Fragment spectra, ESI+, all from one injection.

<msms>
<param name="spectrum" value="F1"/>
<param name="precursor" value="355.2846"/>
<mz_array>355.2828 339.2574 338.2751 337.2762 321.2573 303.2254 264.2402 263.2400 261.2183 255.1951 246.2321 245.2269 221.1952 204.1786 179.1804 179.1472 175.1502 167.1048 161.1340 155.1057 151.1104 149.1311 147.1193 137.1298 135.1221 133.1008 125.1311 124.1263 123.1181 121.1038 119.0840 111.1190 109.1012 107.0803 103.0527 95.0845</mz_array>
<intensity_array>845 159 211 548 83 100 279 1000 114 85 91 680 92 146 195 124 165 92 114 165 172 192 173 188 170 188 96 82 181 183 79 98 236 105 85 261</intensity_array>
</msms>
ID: Ion formula C21H39O4+; adduct and structure open. Elutes at 355 s.

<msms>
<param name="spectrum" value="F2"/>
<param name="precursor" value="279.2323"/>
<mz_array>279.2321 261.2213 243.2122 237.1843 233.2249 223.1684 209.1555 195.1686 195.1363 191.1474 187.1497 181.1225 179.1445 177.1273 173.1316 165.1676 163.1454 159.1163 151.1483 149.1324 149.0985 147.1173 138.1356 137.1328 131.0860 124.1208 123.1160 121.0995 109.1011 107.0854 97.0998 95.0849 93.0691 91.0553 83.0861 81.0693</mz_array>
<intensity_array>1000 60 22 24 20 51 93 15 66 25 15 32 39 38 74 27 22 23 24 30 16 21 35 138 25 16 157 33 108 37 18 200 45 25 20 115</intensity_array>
<annotation>"precursor" "C18H29O+ (H2O lost)" "C18H27+ (2 H2O lost)" "C15H25O2+ (C3H6 lost)" "C17H29+ (CH2O2 lost)" "C14H23O2+ (C4H8 lost)" "" "" "C12H19O2+ (C6H12 lost)" "" "" "C11H17O2+ (C7H14 lost)" "" "C12H17O+" "" "" "" "" "C11H19+" "C11H17+" "" "C11H15+" "" "C10H17+" "C10H11+" "" "C9H15+" "" "C8H13+" "C8H11+" "" "C7H11+" "C7H9+" "C7H7+" "C6H11+" "C6H9+"</annotation>
</msms>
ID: Probably FA 18:3, C18H30O2, as [M+H]+. (p = 0.80). Elutes at 369 s.

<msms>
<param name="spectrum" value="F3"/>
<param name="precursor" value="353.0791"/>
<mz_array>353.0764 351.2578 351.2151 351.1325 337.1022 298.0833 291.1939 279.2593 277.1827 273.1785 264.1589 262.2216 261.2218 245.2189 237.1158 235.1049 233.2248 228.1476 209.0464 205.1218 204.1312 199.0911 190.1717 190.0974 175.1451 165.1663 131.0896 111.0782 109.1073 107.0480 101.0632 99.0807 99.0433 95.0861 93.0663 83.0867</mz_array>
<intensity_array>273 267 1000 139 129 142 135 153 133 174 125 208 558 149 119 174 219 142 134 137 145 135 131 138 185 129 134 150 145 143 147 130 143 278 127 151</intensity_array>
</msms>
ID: By mass alone: 95.0861 C7H11+, 83.0867 C6H11+. No confident formula. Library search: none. Elutes at 343 s.

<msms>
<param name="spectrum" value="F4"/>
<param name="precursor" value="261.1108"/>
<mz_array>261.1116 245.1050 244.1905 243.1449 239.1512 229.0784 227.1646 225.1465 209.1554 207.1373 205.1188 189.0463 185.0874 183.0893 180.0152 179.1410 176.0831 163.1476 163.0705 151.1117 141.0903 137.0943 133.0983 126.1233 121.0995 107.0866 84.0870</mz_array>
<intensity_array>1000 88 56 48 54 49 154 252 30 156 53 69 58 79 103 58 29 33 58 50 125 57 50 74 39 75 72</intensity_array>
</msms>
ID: Best ion formula, uncertain: C13H18NaO4+. This ion alone may not settle the call. Elutes at 359 s.

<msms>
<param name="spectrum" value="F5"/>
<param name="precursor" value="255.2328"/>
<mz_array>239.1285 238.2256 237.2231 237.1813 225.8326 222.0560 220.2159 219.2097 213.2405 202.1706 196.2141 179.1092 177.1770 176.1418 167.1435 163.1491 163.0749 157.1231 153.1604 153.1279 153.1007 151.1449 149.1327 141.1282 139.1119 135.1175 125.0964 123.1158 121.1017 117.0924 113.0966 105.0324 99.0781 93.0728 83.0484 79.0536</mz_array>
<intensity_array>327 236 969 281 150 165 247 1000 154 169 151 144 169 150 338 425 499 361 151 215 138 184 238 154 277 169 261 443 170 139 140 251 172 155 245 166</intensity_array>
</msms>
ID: Ion formula C16H31O2+; adduct and structure open. Elutes at 356 s.

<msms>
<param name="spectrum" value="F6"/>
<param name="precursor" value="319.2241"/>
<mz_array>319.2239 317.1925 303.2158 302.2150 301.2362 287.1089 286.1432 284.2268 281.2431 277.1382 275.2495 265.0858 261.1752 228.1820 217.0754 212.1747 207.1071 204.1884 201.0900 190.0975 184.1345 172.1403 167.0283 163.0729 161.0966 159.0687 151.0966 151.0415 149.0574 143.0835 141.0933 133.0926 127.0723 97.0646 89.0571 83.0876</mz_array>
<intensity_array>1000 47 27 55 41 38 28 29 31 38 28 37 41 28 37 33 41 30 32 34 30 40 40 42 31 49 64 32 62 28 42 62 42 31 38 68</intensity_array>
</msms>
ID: Best ion formula, uncertain: C15H31N2O5+. The call may need more than this one scan. Elutes at 372 s.

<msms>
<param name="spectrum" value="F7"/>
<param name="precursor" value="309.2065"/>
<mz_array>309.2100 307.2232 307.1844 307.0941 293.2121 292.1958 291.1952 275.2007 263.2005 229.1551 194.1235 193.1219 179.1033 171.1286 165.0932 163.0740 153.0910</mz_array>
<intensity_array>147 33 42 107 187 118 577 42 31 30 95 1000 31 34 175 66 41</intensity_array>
<annotation>"" "" "" "" "" "" "C18H27O3+ (H2O lost)" "" "" "" "" "C12H17O2+" "" "" "" "C10H11O2+" "C9H13O2+"</annotation>
</msms>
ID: Tentatively the lipid FA 18:4;O2 (C18H28O4, [M+H]+). (p = 0.53). Elutes at 361 s.

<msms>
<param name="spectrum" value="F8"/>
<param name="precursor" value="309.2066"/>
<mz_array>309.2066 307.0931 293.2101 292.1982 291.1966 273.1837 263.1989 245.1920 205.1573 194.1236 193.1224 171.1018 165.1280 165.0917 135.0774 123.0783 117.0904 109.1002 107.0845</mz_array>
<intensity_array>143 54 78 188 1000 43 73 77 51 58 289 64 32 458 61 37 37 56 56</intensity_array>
<annotation>"precursor" "" "" "" "C18H27O3+ (H2O lost)" "C18H25O2+ (2 H2O lost)" "C17H27O2+ (CH2O2 lost)" "" "C14H21O+" "" "C12H17O2+" "C9H15O3+" "" "C10H13O2+" "" "" "" "C8H13+" "C8H11+"</annotation>
</msms>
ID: Tentatively the lipid FA 18:4;O2 (C18H28O4, [M+H]+). (p = 0.58). Elutes at 362 s.

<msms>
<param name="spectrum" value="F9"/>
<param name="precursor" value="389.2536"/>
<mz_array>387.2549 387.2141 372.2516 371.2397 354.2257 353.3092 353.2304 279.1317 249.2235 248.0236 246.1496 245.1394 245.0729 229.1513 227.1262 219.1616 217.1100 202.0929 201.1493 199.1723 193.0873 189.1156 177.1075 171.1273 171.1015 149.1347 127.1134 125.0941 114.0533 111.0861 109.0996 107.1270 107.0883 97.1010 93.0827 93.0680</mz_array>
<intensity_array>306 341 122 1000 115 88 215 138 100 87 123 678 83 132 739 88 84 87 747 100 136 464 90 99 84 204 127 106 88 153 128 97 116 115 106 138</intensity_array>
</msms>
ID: Losses from the precursor: 2 H2O to 353.2304. Formula candidates: C20H37O7+ 0.88. Top candidate: [M+H]+ of C20H36O7. Under C20H37O7+: peaks explained: 371.2397 C20H35O6+, 353.2304 C20H33O5+, 245.1394 C12H21O5+, 227.1262 C12H19O4+, 201.1493 C11H21O3+, 171.1015 C9H15O3+, 97.1010 C7H13+. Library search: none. Elutes at 343 s.

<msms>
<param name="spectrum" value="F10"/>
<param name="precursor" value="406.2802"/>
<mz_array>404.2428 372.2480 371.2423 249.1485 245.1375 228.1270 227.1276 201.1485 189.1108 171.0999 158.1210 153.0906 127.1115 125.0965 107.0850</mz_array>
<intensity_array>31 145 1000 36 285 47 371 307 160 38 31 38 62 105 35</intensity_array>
<annotation>"" "" "C20H35O6+ (H2O + NH3 lost)" "" "C12H21O5+" "" "" "C11H21O3+" "C9H17O4+" "" "" "" "C8H15O+" "C8H13O+" ""</annotation>
</msms>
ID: Best ion formula, uncertain: C20H40NO7+. Elutes at 345 s.

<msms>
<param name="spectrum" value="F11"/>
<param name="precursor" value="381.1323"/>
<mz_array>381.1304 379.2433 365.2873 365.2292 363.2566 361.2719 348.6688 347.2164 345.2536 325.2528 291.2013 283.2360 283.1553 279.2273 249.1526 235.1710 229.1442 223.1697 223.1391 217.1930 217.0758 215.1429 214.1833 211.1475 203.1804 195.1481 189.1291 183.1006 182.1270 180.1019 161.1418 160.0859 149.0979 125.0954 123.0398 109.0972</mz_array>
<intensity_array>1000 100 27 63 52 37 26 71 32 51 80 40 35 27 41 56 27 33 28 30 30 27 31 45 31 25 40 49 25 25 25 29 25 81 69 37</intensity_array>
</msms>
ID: Best ion formula, uncertain: C20H22NaO6+. This scan alone may not settle the call. Elutes at 343 s.

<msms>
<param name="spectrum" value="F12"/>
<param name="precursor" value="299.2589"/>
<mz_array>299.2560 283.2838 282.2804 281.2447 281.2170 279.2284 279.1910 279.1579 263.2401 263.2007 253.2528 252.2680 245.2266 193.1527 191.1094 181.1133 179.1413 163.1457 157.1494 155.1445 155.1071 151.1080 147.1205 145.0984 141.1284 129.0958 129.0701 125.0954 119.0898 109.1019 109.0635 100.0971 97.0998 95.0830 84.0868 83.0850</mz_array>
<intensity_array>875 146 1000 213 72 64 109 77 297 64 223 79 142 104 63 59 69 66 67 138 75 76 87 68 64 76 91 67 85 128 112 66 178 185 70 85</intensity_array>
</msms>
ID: Ion formula C18H35O3+; adduct and structure open. Elutes at 341 s.

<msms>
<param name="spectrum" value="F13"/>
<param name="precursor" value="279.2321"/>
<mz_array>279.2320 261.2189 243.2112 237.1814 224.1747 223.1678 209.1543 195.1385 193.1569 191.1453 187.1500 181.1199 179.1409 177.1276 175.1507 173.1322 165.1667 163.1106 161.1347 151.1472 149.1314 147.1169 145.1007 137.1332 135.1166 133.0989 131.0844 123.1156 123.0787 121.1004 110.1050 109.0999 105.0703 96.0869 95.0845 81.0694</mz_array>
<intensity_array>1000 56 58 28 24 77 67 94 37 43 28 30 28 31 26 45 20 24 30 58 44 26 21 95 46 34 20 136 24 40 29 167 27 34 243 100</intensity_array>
<annotation>"precursor" "" "C18H27+ (2 H2O lost)" "" "" "C14H23O2+ (C4H8 lost)" "C13H21O2+ (C5H10 lost)" "C12H19O2+ (C6H12 lost)" "" "" "" "" "" "C12H17O+" "" "" "" "C11H15O+" "" "C11H19+" "C11H17+" "C11H15+" "C11H13+" "C10H17+" "C10H15+" "" "C10H11+" "C9H15+" "" "C9H13+" "" "C8H13+" "C8H9+" "" "C7H11+" "C6H9+"</annotation>
</msms>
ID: Probably FA 18:3, C18H30O2, as [M+H]+. (p = 0.80). Elutes at 367 s.

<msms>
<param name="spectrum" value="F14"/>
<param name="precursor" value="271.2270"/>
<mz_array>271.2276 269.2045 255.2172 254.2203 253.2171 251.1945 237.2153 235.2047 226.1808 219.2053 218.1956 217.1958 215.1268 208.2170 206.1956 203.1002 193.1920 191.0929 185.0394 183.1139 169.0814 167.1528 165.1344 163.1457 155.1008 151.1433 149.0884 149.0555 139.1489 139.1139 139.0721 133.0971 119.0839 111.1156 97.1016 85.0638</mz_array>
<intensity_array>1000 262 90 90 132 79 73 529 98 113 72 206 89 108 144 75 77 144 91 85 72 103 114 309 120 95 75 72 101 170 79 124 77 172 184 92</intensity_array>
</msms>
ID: Ion formula C16H31O3+; adduct and structure open. Elutes at 365 s.

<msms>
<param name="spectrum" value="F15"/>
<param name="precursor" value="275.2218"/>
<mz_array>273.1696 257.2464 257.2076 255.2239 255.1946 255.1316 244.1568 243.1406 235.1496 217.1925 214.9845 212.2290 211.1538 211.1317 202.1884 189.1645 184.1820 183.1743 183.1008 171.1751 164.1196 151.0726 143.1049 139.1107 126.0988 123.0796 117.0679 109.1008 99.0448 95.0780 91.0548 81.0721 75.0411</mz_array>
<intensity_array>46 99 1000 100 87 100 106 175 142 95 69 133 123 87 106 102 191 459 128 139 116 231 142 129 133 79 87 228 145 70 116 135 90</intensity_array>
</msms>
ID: Ion formula C15H31O4+; adduct and structure open. Elutes at 363 s.

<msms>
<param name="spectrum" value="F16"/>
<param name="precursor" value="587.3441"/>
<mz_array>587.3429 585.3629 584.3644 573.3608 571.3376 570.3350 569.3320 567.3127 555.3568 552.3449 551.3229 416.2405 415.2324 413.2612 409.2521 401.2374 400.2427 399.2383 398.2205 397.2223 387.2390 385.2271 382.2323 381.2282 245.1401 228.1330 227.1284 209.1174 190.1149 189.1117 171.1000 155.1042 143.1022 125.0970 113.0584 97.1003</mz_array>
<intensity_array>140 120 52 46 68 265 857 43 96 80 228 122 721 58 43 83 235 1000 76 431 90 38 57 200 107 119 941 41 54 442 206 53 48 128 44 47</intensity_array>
<annotation>"precursor" "" "" "" "" "" "C30H49O10+ (H2O lost)" "" "" "" "C30H47O9+ (2 H2O lost)" "C21H36O8+•" "C21H35O8+" "" "" "C17H37O10+" "" "C21H35O7+" "" "C21H33O7+" "C20H35O7+" "" "" "C21H33O6+" "" "" "C12H19O4+" "C12H17O3+" "" "C9H17O4+" "" "" "" "C8H13O+" "C6H9O2+" "C7H13+"</annotation>
</msms>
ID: Best ion formula, uncertain: C30H51O11+. Elutes at 349 s.

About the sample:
Source given for the study: Homo sapiens
Instrument: maXis
Study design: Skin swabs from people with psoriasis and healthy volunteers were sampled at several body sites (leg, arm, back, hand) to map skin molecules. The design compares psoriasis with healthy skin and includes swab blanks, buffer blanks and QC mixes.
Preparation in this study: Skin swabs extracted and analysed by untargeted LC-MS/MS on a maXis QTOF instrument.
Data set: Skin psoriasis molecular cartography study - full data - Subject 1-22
Keywords: Skin, Psoriasis
MassIVE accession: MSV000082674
